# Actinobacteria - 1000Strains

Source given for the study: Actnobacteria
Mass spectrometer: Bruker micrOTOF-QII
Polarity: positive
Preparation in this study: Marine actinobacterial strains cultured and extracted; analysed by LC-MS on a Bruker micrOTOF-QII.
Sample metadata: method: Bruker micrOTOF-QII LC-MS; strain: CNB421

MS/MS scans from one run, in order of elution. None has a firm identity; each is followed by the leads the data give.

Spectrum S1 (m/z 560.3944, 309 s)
560.391, 100 precursor / 558.376, 19 / 501.370, 4 / 500.373, 17 / 498.351, 4 C29H49NNaO4+ (loss of C2H6O2) / 449.262, 3 / 448.269, 11 C23H39NNaO6+ (loss of C8H16) / 446.250, 3 C23H37NNaO6+ (loss of C8H18) / 389.241, 2 / 388.243, 10 C21H35NNaO4+ (loss of C10H20O2) / 386.241, 4 / 305.174, 3 / 254.137, 4 / 236.123, 2
C31H55NNaO6+; most likely C31H55NO6 as [M+Na]+. No structure assigned. A better scan would help confirm this. Confidence 0.74.

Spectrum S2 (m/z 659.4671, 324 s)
659.465, 100 precursor / 600.439, 10 / 599.444, 23 / 577.465, 10 / 547.333, 10 C28H48N2NaO7+ (loss of C8H16) / 487.307, 8 C27H44NaO6+ (loss of C9H20N2O) / 466.329, 6 C28H45NNaO3+ (loss of C8H19NO4) / 353.213, 8 C23H29O3+ / 333.134, 6 / 269.150, 16
C36H64N2NaO7+; most likely C36H64N2O7 as [M+Na]+. No structure assigned. A better scan would help confirm this. Confidence 0.73.

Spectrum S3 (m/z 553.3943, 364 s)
553.394, 38 precursor / 551.630, 12 / 550.627, 20 / 314.184, 20 / 313.181, 100 / 263.196, 5 C15H28NaO2+
Ion formula probably C30H58NaO5S+. A better scan would help confirm this. Confidence 0.67.
Structure candidates for C30H58O5S [M+Na]+, most likely first: Didodecyl 3,3'-sulphinylbispropionate, CCCCCCCCCCCCOC(=O)CC[S+]([O-])CCC(=O)OCCCCCCCCCCCC (0.24) | other (0.76)

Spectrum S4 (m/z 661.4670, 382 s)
661.465, 100 precursor / 659.503, 5 / 658.502, 6 / 602.449, 4 / 601.444, 4 C35H62NaO6+ (loss of C2H4O2) / 549.337, 8 C29H50NaO8+ (loss of C8H16) / 490.327, 2 / 489.310, 4 / 437.215, 2 C21H34NaO8+ / 377.200, 2 / 225.077, 4 C11H13O5+ / 207.066, 4 C11H11O4+
C37H66NaO8+; most likely C37H66O8 as [M+Na]+. No structure assigned. Confidence 0.86.
